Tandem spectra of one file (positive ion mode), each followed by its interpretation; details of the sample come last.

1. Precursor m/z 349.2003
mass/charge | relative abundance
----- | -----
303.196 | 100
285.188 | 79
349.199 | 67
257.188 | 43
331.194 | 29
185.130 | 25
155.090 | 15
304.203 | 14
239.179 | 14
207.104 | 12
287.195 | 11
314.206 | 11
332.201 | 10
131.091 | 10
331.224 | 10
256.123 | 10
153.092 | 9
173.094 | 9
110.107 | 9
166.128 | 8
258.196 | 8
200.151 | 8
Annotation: Ion C20H29O5+, likely [M+H]+ of C20H28O5; structure open. tR 226 s.

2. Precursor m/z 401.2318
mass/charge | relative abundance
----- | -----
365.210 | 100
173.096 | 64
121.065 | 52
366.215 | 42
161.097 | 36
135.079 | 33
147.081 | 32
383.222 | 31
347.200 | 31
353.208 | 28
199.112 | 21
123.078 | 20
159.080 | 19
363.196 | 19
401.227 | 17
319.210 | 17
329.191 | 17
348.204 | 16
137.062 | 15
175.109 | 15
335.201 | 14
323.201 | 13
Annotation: Ion C24H33O5+, likely [M+H]+ of C24H32O5; structure open. A better scan would help confirm this. Confidence 0.73. tR 229 s.
Peaks:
- 121.065 C8H9O+
- 135.079 C9H11O+
- 159.080 C11H11O+
- 173.096 C12H13O+
- 353.208 C23H29O3+
- 365.210 C24H29O3+
- 401.227 C24H33O5+ (precursor)
Possible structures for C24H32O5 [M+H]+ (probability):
- C=C(COC(C)=O)C1(O)CCC2C3CCC4=CC(=O)C=CC4(C)C3C(O)CC21C, p=0.10
- CC(=O)OC1(C(C)=O)CCC2C3CC(C)C4=CC(=O)C=CC4(C)C3C(O)CC21C, p=0.07
- CC(=O)OCC(=O)C1CCC2(C)C3CCC4=CC(=O)C=CC4(C)C3C(O)CC12C, p=0.05
- not listed, p=0.78

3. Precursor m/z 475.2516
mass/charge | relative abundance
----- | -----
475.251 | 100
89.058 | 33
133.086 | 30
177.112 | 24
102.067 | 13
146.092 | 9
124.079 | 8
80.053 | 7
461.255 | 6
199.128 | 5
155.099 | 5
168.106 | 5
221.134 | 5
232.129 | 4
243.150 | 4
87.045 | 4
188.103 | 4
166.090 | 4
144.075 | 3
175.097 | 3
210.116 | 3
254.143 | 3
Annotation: Ion C21H40NaO10+, likely [M+Na]+ of C21H40O10; structure open. This ion alone may not settle the call. Confidence 0.71. tR 226 s.
Peaks:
- 89.058 C4H9O2+
- 133.086 C6H13O3+
- 177.112 C8H17O4+
- 475.251 C21H40NaO10+ (precursor)

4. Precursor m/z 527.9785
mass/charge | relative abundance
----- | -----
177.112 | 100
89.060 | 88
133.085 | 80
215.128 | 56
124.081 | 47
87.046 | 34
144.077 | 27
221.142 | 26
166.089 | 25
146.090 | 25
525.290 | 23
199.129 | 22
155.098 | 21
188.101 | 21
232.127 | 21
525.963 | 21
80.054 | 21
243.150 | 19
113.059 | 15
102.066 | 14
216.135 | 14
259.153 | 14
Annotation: Fragments with one fitting formula: 133.085 C6H13O3+, 113.059 C6H9O2+, 89.060 C4H9O2+. tR 231 s.

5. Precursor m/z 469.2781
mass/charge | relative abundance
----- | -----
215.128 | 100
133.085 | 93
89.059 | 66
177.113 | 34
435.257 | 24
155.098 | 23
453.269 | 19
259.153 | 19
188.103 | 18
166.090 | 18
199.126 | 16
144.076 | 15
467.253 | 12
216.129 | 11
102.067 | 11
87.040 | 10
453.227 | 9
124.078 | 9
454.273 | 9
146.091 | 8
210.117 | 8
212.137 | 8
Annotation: Tentative composition C25H41O8+. A better scan would help confirm this. Confidence 0.83. tR 225 s.
Peaks:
- 89.059 C4H9O2+
- 133.085 C6H13O3+
- 215.128 C11H19O4+
- 259.153 C13H23O5+

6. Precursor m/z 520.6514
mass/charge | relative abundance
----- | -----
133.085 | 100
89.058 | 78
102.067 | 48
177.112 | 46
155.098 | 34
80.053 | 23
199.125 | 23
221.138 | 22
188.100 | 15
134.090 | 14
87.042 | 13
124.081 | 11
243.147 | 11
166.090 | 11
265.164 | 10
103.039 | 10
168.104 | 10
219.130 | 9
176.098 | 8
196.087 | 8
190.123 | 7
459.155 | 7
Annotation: Fragments with one fitting formula: 103.039 C4H7O3+. tR 231 s.

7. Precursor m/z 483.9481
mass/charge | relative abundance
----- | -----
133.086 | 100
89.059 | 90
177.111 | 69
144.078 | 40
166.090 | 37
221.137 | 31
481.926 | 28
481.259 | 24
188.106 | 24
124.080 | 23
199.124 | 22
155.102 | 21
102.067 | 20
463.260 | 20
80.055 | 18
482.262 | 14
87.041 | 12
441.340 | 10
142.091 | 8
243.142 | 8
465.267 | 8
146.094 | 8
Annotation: Fragments with one fitting formula: 133.086 C6H13O3+, 89.059 C4H9O2+. tR 226 s.

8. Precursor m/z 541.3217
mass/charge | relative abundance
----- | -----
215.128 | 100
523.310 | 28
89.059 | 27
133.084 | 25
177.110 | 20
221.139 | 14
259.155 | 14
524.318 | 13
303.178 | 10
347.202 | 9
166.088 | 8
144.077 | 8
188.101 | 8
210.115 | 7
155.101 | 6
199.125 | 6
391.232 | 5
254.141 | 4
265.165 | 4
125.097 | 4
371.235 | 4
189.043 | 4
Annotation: The ion is C25H49O12+. A better scan would help confirm this. tR 231 s.

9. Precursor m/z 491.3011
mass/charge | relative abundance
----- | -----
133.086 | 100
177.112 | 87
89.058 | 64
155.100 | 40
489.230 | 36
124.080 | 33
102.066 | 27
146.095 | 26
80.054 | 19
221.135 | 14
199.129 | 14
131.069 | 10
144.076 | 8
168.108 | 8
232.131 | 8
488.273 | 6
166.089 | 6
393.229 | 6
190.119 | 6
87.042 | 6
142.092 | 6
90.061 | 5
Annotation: Tentative composition C28H43O7+. This ion alone may not settle the call. Much of the strong signal is not assigned to this ion. tR 228 s.

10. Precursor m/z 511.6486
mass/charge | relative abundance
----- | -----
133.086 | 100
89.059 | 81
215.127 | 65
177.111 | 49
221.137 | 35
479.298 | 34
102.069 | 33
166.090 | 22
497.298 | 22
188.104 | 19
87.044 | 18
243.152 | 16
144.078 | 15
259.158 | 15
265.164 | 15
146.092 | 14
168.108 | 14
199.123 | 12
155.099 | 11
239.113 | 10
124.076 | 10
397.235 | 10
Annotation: Fragments with one fitting formula: 133.086 C6H13O3+, 124.076 C7H10NO+, 89.059 C4H9O2+, 87.044 C4H7O2+. tR 230 s.

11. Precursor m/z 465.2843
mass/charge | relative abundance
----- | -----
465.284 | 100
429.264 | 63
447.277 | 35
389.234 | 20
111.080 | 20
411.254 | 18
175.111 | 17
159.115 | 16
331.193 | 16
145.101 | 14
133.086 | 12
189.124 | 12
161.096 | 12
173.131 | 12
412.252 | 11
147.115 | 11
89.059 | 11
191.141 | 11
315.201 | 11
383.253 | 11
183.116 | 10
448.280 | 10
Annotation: Tentative composition C26H41O7+. tR 227 s.

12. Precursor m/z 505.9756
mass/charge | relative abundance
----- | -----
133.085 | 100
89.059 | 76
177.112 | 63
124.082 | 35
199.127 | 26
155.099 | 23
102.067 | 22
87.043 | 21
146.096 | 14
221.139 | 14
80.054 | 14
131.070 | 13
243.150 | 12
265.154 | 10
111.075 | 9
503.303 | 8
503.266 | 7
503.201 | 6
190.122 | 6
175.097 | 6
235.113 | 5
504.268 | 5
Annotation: Fragments with one fitting formula: 146.096 C10H12N+, 133.085 C6H13O3+, 131.070 C6H11O3+, 89.059 C4H9O2+, 87.043 C4H7O2+. tR 229 s.

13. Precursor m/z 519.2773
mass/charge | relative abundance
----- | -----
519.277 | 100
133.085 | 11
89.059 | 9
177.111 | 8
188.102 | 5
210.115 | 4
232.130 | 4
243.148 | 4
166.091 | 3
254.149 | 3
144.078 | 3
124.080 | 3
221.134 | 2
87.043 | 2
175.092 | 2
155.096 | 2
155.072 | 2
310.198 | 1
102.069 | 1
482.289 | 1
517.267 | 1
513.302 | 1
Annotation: Tentative composition C25H43O11+. A better scan would help confirm this. Confidence 0.88. tR 229 s.
Peaks:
- 87.043 C4H7O2+
- 89.059 C4H9O2+
- 133.085 C6H13O3+
- 177.111 C8H17O4+
- 254.149 C14H22O4+•
- 519.277 C25H43O11+ (precursor)
Possible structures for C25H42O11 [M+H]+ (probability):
- O=Cc1ccc(OCCOCCOCCOCCOCCOCCOCCOCCOCCO)cc1, p=0.17
- not listed, p=0.83

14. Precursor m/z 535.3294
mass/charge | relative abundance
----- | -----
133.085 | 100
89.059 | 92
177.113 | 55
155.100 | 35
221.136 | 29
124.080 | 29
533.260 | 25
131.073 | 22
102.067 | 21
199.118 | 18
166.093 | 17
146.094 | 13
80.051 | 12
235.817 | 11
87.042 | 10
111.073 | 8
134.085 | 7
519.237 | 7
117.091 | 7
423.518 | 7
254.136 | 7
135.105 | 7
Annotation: Fragments with one fitting formula: 133.085 C6H13O3+, 117.091 C6H13O2+, 89.059 C4H9O2+. tR 232 s.

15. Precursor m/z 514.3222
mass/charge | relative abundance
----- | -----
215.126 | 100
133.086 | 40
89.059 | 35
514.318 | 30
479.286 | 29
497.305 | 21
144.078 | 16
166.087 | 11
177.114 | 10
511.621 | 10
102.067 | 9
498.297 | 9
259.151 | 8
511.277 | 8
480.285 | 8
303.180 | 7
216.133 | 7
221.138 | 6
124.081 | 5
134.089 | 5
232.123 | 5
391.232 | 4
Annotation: Ion C23H48NO11+, likely [M+NH4]+ of C23H44O11; structure open. A better scan would help confirm this. Confidence 0.88. tR 228 s.
Peaks:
- 89.059 C4H9O2+
- 177.114 C11H15NO+•
- 215.126 C11H19O4+
- 221.138 C10H21O5+
- 514.318 C23H48NO11+ (precursor)
Possible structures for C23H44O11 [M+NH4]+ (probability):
- O=C(O)CCCCCCCC(=O)OCCOCCOCCOCCOCCOCCOCCO (in silico), p=0.16
- not listed, p=0.84

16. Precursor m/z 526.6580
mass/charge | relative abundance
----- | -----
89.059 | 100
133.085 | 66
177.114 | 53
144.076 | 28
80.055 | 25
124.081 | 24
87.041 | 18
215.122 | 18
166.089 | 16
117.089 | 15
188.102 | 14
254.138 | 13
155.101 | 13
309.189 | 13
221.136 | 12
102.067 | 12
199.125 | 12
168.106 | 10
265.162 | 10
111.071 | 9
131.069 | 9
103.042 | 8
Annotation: Fragments with one fitting formula: 144.076 C5H10N3O2+, 89.059 C4H9O2+. tR 230 s.

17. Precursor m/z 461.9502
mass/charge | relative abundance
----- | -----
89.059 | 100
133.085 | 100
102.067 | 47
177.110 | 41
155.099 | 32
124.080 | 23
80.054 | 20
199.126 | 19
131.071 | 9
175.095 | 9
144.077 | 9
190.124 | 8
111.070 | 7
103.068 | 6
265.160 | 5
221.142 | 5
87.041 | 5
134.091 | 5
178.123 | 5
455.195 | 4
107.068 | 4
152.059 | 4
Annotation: Fragments with one fitting formula: 133.085 C6H13O3+, 89.059 C4H9O2+. tR 225 s.

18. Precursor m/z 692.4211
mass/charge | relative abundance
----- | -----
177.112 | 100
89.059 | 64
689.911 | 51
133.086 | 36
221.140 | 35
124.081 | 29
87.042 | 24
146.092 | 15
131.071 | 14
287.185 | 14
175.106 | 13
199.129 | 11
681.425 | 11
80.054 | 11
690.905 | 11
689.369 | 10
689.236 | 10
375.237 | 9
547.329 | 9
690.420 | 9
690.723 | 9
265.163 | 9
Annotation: Tentative composition C34H62NO13+. A better scan would help confirm this. Confidence 0.83. tR 225 s.
Peaks:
- 89.059 C4H9O2+
- 177.112 C8H17O4+
- 221.140 C13H19NO2+•
- 265.163 C12H25O6+
- 287.185 C18H25NO2+•
- 375.237 C19H35O7+
- 547.329 C24H51O13+

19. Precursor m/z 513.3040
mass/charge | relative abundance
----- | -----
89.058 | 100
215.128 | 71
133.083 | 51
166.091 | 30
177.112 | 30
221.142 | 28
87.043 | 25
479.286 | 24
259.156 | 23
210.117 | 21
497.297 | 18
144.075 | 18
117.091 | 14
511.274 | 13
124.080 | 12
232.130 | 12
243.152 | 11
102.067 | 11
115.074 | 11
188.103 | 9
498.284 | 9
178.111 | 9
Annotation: Fragments with one fitting formula: 144.075 C5H10N3O2+, 117.091 C6H13O2+, 87.043 C4H7O2+. tR 229 s.

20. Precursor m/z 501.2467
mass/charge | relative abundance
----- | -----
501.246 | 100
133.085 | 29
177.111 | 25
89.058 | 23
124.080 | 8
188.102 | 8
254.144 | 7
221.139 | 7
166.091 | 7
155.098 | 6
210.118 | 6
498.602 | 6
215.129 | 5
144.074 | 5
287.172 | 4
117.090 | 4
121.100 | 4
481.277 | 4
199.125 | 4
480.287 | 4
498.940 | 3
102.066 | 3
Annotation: Fragments with one fitting formula: 121.100 C9H13+, 117.090 C6H13O2+, 102.066 C3H8N3O+. tR 228 s.

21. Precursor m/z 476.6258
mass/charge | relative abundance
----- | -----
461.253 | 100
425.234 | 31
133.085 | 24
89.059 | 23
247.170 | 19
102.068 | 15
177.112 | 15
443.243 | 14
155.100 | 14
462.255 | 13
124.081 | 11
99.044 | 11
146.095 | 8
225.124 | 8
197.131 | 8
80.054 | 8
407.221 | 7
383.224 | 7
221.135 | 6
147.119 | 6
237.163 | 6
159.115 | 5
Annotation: Fragments with one fitting formula: 159.115 C12H15+, 133.085 C6H13O3+, 99.044 C5H7O2+, 89.059 C4H9O2+. tR 227 s.

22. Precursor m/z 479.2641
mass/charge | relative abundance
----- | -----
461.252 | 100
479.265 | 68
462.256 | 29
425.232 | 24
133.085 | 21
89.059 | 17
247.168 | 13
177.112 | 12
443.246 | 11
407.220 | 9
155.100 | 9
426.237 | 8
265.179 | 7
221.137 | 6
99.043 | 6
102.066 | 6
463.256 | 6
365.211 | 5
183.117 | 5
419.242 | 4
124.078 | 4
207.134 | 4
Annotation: Neutral losses: H2O to 461.252, 3 H2O to 425.232. Fragments with one fitting formula: 133.085 C6H13O3+, 89.059 C4H9O2+. tR 227 s.

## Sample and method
Organism: Homo sapiens
MS platform: maXis impact HD
Method: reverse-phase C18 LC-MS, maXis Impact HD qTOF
Material: stool (fecal swab)
Extract: 90% ethanol-water
Dataset: American Gut Phase 1 - Metabolomics
Keywords: human, stool, fecal, metabolome
MassIVE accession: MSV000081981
